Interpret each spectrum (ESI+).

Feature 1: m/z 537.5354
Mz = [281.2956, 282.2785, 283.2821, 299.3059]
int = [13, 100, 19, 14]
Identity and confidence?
Fragments: 299.3059 C18H39N2O+, 282.2785 C18H36NO+, 281.2956 C18H37N2+. Tentatively N-[2-(hexadecanoylamino)ethyl]hexadecanamide, CCCCCCCCCCCCCCCC(=O)NCCNC(=O)CCCCCCCCCCCCCCC or a related isomer (C34H68N2O2, [M+H]+). Likely class: Fatty Acyls. (p = 0.68). Retention 10.4 min.
Chance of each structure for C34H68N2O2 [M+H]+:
N-[2-(hexadecanoylamino)ethyl]hexadecanamide, CCCCCCCCCCCCCCCC(=O)NCCNC(=O)CCCCCCCCCCCCCCC (68%)
none of these (32%)

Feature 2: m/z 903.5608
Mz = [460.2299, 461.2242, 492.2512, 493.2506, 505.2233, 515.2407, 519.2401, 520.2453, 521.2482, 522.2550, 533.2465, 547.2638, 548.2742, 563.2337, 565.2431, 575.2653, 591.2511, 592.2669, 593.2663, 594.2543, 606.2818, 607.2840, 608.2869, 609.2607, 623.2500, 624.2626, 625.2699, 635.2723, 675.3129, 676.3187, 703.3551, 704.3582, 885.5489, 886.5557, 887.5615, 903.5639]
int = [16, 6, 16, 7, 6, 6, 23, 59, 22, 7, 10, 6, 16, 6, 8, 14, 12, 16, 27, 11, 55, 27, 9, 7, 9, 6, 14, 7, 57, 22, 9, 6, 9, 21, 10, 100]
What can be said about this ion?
Neutral losses: H2O to 885.5489. C55H75N4O7+; most likely C55H74N4O7 as [M+H]+. No structure assigned. (p = 0.78). Retention 10.5 min.

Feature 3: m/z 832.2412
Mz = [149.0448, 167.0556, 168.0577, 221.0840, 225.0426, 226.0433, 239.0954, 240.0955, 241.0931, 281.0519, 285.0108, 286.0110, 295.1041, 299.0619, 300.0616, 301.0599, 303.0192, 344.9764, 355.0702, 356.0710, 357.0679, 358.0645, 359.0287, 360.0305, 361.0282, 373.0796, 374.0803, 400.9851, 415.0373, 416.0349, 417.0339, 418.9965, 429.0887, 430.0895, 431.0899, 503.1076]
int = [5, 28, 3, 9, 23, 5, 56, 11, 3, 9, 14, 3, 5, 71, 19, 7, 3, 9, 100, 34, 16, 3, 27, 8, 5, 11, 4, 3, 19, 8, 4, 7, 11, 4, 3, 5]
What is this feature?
Likely siloxane background ion. (p = 0.95). Retention 10.4 min.

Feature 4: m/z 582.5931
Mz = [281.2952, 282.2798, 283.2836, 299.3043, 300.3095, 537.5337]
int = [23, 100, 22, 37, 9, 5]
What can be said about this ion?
Likely N-[2-(hexadecanoylamino)ethyl]octadecanamide, CCCCCCCCCCCCCCCCCC(=O)NCCNC(=O)CCCCCCCCCCCCCCC or a close isomer (C36H72N2O2, [M+NH4]+). (p = 0.71). Retention 10.4 min.
Chance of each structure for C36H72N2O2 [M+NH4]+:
N-[2-(hexadecanoylamino)ethyl]octadecanamide, CCCCCCCCCCCCCCCCCC(=O)NCCNC(=O)CCCCCCCCCCCCCCC (71%)
none of these (29%)

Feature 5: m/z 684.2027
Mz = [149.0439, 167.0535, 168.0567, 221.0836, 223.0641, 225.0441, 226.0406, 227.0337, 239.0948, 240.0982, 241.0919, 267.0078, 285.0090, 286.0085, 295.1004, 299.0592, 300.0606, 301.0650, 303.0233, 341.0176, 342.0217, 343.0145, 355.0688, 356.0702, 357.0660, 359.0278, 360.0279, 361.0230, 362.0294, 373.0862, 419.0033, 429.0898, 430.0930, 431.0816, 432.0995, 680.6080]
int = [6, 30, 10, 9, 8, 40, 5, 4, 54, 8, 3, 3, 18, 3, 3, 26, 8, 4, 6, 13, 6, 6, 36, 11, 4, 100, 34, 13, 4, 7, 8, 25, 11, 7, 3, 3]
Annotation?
Likely siloxane background ion. (p = 0.95). Retention 10.7 min.

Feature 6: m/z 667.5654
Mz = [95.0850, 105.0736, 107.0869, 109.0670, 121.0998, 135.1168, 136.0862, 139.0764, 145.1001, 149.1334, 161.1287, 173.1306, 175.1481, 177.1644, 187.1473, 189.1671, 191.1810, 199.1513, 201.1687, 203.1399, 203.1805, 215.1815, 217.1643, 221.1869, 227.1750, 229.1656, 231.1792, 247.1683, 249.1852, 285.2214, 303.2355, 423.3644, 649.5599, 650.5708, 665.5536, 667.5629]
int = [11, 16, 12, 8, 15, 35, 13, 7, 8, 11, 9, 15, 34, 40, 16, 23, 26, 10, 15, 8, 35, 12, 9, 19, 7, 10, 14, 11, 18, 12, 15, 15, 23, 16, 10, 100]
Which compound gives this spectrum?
Best ion formula, uncertain: C44H75O4+. Retention 10.4 min.

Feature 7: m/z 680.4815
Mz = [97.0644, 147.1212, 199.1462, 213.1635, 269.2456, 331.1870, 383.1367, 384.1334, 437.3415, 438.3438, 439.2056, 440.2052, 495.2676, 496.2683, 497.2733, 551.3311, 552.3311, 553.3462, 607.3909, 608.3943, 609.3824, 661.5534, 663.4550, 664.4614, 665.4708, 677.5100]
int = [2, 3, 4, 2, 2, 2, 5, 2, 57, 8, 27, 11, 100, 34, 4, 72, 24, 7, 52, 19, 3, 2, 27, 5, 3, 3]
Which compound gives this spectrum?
Neutral losses: NH3 to 663.4550. [M+NH4]+ of C42H63O4P, probably Tris(2,4-di-tert-butylphenyl)phosphate, CC(C)(C)c1ccc(OP(=O)(Oc2ccc(C(C)(C)C)cc2C(C)(C)C)Oc2ccc(C(C)(C)C)cc2C(C)(C)C)c(C(C)(C)C)c1. Retention 10.3 min.

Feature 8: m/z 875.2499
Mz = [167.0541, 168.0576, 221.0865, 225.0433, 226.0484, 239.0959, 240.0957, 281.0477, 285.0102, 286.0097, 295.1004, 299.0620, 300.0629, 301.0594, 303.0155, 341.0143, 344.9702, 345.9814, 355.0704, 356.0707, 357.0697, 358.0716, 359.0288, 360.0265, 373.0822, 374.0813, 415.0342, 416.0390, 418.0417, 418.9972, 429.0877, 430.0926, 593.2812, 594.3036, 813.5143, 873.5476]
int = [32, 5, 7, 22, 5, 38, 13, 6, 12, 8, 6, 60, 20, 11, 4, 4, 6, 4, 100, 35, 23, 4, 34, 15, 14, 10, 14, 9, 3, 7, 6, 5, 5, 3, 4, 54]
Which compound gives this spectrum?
Likely siloxane background ion. (p = 0.95). Retention 10.5 min.

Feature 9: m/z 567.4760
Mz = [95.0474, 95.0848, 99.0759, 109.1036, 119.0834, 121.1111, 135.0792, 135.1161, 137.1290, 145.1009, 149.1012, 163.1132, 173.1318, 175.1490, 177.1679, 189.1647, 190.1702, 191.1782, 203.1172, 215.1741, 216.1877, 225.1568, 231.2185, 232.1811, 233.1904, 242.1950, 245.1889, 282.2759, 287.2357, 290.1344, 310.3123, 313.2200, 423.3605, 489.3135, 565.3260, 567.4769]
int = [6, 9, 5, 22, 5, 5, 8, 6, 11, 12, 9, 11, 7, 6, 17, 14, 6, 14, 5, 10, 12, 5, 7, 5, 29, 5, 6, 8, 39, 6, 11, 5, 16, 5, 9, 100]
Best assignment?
Best ion formula, uncertain: C38H63O3+. Retention 10.4 min.

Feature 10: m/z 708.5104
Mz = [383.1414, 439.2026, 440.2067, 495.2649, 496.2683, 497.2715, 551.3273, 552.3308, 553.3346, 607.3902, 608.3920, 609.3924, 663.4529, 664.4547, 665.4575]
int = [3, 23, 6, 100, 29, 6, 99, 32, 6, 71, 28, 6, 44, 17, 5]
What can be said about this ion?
Neutral losses: C2H7N to 663.4529. Ranked ion formulas (unconfirmed): C37H76NO7P2+ 0.09. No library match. Retention 10.2 min.

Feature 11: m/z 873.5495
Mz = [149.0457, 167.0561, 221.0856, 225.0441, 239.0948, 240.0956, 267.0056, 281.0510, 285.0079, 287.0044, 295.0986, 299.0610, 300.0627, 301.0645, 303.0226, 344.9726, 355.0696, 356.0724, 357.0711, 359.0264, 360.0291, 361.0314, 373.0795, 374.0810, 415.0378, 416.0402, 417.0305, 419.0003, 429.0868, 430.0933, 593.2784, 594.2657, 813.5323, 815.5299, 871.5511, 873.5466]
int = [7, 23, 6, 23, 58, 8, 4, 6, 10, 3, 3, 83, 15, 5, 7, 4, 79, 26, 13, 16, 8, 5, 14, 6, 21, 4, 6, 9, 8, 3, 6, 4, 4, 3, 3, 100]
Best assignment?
Likely siloxane background ion. (p = 0.95). Retention 10.5 min.

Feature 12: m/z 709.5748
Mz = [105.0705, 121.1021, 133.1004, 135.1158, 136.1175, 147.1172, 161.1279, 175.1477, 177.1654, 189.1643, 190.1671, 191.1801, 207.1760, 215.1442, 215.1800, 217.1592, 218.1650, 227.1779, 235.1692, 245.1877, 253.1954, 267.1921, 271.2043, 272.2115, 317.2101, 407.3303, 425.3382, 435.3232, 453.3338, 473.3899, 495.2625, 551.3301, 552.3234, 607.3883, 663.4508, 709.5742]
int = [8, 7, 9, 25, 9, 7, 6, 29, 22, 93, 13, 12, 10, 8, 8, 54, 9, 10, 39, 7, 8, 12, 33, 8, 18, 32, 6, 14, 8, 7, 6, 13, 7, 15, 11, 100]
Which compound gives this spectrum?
Assigned ions: 235.1692 C15H23O2+, 217.1592 C15H21O+, 189.1643 C14H21+. Tentatively CCCCCCCCCCCCCCCC(=O)OC1CCC2(C)C(CCC3(C)C2C(=O)C=C2C4CC(C)(C(=O)O)CCC4(C)CCC23C)C1(C)C or a related isomer (C46H76O5, [M+H]+). (p = 0.50). Retention 10.5 min.
Chance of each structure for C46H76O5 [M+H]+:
CCCCCCCCCCCCCCCC(=O)OC1CCC2(C)C(CCC3(C)C2C(=O)C=C2C4CC(C)(C(=O)O)CCC4(C)CCC23C)C1(C)C (33%)
CCCCCCCCCCCCCCCC(=O)OC1CCC2(C)C(CCC3(C)C2C(=O)C=C2C4CC(C)(C)CCC4(C(=O)O)CCC23C)C1(C)C (in silico) (3%)
none of these (64%)

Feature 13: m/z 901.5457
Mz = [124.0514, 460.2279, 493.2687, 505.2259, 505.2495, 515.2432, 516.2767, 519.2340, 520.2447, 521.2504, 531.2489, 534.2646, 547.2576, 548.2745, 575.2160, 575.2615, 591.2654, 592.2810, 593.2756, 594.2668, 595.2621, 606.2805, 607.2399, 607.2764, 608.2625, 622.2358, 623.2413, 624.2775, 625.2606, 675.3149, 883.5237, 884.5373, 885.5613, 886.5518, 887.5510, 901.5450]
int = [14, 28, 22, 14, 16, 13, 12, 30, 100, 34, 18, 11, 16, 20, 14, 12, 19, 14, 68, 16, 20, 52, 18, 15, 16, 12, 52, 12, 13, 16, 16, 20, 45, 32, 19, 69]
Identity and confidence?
Best ion formula, uncertain: C55H73N4O7+. Likely class: Tetrapyrroles and derivatives. (p = 0.60). Retention 10.7 min.

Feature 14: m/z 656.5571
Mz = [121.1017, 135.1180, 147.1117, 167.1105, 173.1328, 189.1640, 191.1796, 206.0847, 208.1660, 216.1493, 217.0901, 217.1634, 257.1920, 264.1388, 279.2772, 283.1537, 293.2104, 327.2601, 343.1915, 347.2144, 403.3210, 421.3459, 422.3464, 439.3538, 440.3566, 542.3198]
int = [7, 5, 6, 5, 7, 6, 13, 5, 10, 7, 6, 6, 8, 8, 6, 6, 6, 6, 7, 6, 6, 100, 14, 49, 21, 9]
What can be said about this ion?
Best ion formula, uncertain: C42H74NO4+. A better scan would help confirm this. Some main peaks are unassigned, so the spectrum may be mixed. Retention 10.2 min.

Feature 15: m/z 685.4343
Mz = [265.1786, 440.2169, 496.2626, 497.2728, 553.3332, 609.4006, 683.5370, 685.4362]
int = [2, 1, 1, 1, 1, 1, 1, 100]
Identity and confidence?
Best ion formula, uncertain: C42H63NaO4P+. Another ion of the same compound would help confirm this. Retention 10.2 min.

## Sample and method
Species: Atta texana
Acquired on: maXis
Study design: A laboratory Atta texana fungus garden fed maple leaves was deconstructed into maple leaves, four fungus garden layers (A to D, top to bottom) and three trash locations (top, middle, bottom). Extracts were profiled by LC-MS/MS to map how molecules change as plant material passes through the garden.
Material: fungus garden
Extract: dichloromethane-methanol (2:1)
Method: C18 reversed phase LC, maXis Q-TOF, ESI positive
Setting: fungus garden layer D
Data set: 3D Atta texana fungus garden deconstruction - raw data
